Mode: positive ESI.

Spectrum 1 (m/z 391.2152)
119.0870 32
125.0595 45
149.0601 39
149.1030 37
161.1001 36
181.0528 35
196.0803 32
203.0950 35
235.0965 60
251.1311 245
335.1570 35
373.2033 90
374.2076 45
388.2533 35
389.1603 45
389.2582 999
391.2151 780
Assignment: Tentative composition C22H31O6+. A better scan would help confirm this. Observed at 4.3 min.

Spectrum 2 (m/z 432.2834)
89.0595 424 = C4H9O2+ (*CCOCCO)
133.0857 999 = C6H13O3+ (*CCOCCOCCO)
134.0920 118
177.1138 409 = C8H17O4+ (*CCOCCOCCOCCO)
179.1137 79
249.0700 208
415.2479 188
Assignment: [M+NH4]+ of C18H38O10, probably Nonaethylene glycol, OCCOCCOCCOCCOCCOCCOCCOCCOCCO. Class: Organooxygen compounds. (p = 0.85). Observed at 3.0 min.
Candidates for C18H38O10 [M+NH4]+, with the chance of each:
Nonaethylene glycol, OCCOCCOCCOCCOCCOCCOCCOCCOCCO, p=85%
something else, p=15%

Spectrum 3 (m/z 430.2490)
99.0457 32
115.0404 88 = C5H7O3+ (*C(=O)CCC(=O)OC)
123.1177 177 = C9H15+
124.1209 34
159.0667 203 = C7H11O4+ (*CCOC(=O)CCC(=O)OC)
167.0745 32
176.0925 60 = C7H14NO4+
183.1038 40
216.1257 999 = C10H18NO4+
217.1278 209
227.0564 35
242.1398 58 = C12H20NO4+
245.0710 75
263.0850 65
298.2034 33
319.1138 120
427.2693 40
428.2285 43
430.2448 83 = precursor
Assignment: [M+H]+ of C21H35NO8, probably COC(=O)CCC(=O)OCCN1C(C)(C)CC(OC(=O)CCC(=O)OC)CC1(C)C. A better scan would help confirm this. (p = 0.70). Observed at 3.5 min.
Candidates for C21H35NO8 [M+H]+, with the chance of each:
COC(=O)CCC(=O)OCCN1C(C)(C)CC(OC(=O)CCC(=O)OC)CC1(C)C, p=70%
something else, p=30%

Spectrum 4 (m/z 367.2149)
95.0484 25 = C6H7O+
99.0473 27
107.0873 34 = C8H11+
109.0683 22
149.0598 40 = C9H9O2+
153.0917 23 = C9H13O2+
163.0766 21 = C10H11O2+
167.0722 32 = C9H11O3+
215.0249 49
251.1298 342 = C14H19O4+
252.1314 50
279.1587 23 = C16H23O4+ loss of C4H8O2
291.1665 22
293.1422 88 = C16H21O5+ loss of C4H10O
307.1537 34 = C17H23O5+ loss of C3H8O
309.1724 86 = C17H25O5+ loss of C3H6O
347.1884 40
349.2019 142 = C20H29O5+ loss of H2O
350.2039 53
365.1976 320
367.2150 999 = precursor
Assignment: Tentative composition C20H31O6+. (p = 0.64). Observed at 3.8 min.

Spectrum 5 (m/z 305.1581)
122.0333 31
137.0603 169 = C8H9O2+
181.0647 24
305.1583 999 = precursor
Assignment: [M+Na]+ of C12H26O7, probably Hexaethylene glycol, OCCOCCOCCOCCOCCOCCO. Another ion of the same compound would help confirm this. (p = 0.79). Observed at 2.0 min.

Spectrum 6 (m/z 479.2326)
107.0503 999 = C7H7O+
108.0541 96
121.0668 33
131.0518 68
133.0657 298 = C9H9O+
134.0695 45
145.0673 82
147.0824 153 = C10H11O+
149.0611 91 = C9H9O2+
157.0669 62 = C11H9O+
161.0975 88 = C11H13O+
173.0600 40
187.1139 378 = C13H15O+
199.0769 28
233.0854 47
265.1458 39
267.1238 47 = C14H19O5+
281.1573 188
282.1577 36
299.1684 41 = C12H27O8+
477.2506 36
479.2300 51 = precursor
Assignment: Likely formula C25H34O9 ([M+H]+, ion C25H35O9+). (p = 0.99). Observed at 3.7 min.
Candidates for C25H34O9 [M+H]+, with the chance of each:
OCC1OC(OC(CCc2ccc(O)cc2)CC(O)CCc2ccc(O)cc2)C(O)C(O)C1O, p=23%
something else, p=77%

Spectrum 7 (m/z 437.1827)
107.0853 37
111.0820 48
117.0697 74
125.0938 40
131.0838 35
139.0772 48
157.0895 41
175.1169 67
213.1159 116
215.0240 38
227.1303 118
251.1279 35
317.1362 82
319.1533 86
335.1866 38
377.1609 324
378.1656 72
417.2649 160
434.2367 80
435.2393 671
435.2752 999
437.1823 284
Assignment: Tentative composition C20H30NaO9+. Much of the strong signal is not assigned to this ion. Observed at 4.7 min.

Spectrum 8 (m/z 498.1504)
153.0577 144 = C5H13O3S+
154.0654 72
185.0817 999 = C9H13O4+
186.0869 130
209.0801 106
227.0917 71
239.0946 68
251.1259 59
259.0638 70
268.0713 56
281.1354 66
283.1514 263
317.0903 137
Assignment: Tentative composition C19H29N3NaO9S+. Another ion of the same compound would help confirm this. (p = 0.88). Observed at 2.5 min.

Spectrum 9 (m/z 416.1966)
89.0603 57 = C4H9O2+
95.0832 37
99.0425 59 = C5H7O2+
105.0350 166 = C7H5O+
125.0989 57
145.0516 64 = C6H9O4+
147.1189 36
149.0606 999 = C9H9O2+
150.0645 90
155.1109 49
193.0932 63
227.1347 73
233.0988 54
279.1226 36
413.2107 52
Assignment: Tentative composition C19H30NO9+. (p = 0.67). Observed at 4.5 min.
Candidates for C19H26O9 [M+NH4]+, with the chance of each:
O=C(O)CCC(=O)OCCOCCOCCOCCOC(=O)c1ccccc1 (in silico), p=17%
something else, p=83%

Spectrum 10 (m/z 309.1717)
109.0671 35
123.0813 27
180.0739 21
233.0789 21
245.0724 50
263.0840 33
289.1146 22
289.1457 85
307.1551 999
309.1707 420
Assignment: Ranked ion formulas (unconfirmed): C17H25O5+ (66% of fragment height). Observed at 3.6 min.

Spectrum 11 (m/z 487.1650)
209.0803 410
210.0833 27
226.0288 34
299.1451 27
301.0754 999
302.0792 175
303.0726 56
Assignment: Ranked ion formulas (unconfirmed): C23H27N4O6S+ (100% of fragment height). Observed at 2.6 min.

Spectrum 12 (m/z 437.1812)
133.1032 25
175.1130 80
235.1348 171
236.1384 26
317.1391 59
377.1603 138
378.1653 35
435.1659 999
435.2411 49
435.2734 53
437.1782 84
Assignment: Likely formula C20H30O9 ([M+Na]+, ion C20H30NaO9+). Observed at 4.8 min.

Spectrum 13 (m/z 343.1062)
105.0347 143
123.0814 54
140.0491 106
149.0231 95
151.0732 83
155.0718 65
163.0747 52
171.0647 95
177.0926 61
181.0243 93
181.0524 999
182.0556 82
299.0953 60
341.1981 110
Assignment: Composition C15H19O9+; not identified further. A better scan would help confirm this. Much of the strong signal is not assigned to this ion. Observed at 3.4 min.

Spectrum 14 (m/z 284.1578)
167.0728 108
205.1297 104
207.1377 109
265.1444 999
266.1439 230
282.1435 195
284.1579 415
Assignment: Ranked ion formulas (unconfirmed): C13H22N3O4+ (83% of fragment height). If right, neutral C13H21N3O4, [M+H]+. Observed at 2.8 min.

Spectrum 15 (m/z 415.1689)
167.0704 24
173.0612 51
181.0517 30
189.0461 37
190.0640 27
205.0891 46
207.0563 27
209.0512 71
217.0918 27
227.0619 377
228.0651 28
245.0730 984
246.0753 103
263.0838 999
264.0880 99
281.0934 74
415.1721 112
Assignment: Ranked ion formulas (unconfirmed): C22H27N2O4S+ (98% of fragment height). Observed at 3.5 min.

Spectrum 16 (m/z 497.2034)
95.0489 81 = C6H7O+
117.0706 192 = C9H9+
131.0874 66 = C10H11+
133.1015 196 = C10H13+
135.0829 84
157.1011 61 = C12H13+
175.1137 384 = C12H15O+
176.1154 72
235.1387 146
236.1366 70
257.1188 114 = C16H17O3+
259.0974 440
260.1009 102
261.1109 999
262.1163 116
317.1396 325 = C16H22NaO5+
377.1604 659
378.1641 100
437.1824 810
438.1853 233
495.2608 96
497.2026 901 = precursor
Assignment: Tentative composition C22H34NaO11+. A better scan would help confirm this. (p = 0.75). Observed at 4.8 min.

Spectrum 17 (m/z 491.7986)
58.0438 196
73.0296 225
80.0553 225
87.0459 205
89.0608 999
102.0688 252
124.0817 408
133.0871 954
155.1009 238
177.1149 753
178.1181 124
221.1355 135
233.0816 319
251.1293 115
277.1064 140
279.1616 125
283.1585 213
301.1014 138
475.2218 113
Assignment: Fragments with one fitting formula: 89.0608 C4H9O2+, 87.0459 C4H7O2+, 73.0296 C3H5O2+. Observed at 3.9 min.

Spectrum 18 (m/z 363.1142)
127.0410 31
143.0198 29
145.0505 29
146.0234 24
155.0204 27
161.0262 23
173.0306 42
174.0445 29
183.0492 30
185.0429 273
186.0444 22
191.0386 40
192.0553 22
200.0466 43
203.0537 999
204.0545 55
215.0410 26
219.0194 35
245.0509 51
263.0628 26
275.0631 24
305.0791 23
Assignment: Ranked ion formulas (unconfirmed): C16H19N4O4S+ (97% of fragment height). Observed at 0.3 min.

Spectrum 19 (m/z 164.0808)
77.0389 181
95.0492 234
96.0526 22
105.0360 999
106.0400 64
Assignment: Composition C10H11O2+; not identified further. The selected precursor is its M+1 isotope peak. Observed at 4.5 min.

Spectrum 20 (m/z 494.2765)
73.0285 46 = C3H5O2+
80.0561 54
87.0445 48 = C4H7O2+
89.0607 179 = C4H9O2+
102.0687 94
124.0841 46
133.0880 308
144.0795 58
151.0403 37 = C8H7O3+
155.1021 46
177.1174 95
196.0889 29
233.0829 107 = C13H13O4+
267.0607 75
277.1017 44
285.0706 83
301.1042 41
303.0336 47
491.2676 227
491.7737 108
492.2711 67
494.2780 999
Assignment: Tentative composition C24H41NNaO8+. Another ion of the same compound would help confirm this. (p = 0.64). Observed at 3.9 min.

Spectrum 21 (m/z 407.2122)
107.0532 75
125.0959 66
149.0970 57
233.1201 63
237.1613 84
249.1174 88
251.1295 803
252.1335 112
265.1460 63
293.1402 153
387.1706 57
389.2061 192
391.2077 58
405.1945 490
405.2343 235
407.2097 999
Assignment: Tentative composition C22H31O7+. A better scan would help confirm this. Observed at 4.1 min.

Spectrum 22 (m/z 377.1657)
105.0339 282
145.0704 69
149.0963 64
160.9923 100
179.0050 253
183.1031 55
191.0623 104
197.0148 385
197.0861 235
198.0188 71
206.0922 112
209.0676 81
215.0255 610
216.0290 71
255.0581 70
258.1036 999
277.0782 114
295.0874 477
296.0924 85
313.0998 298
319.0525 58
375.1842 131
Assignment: Ranked ion formulas (unconfirmed): C18H25N4O3S+ (96% of fragment height). Observed at 4.6 min.

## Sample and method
Source: Homo sapiens
Instrument: maXis
Preparation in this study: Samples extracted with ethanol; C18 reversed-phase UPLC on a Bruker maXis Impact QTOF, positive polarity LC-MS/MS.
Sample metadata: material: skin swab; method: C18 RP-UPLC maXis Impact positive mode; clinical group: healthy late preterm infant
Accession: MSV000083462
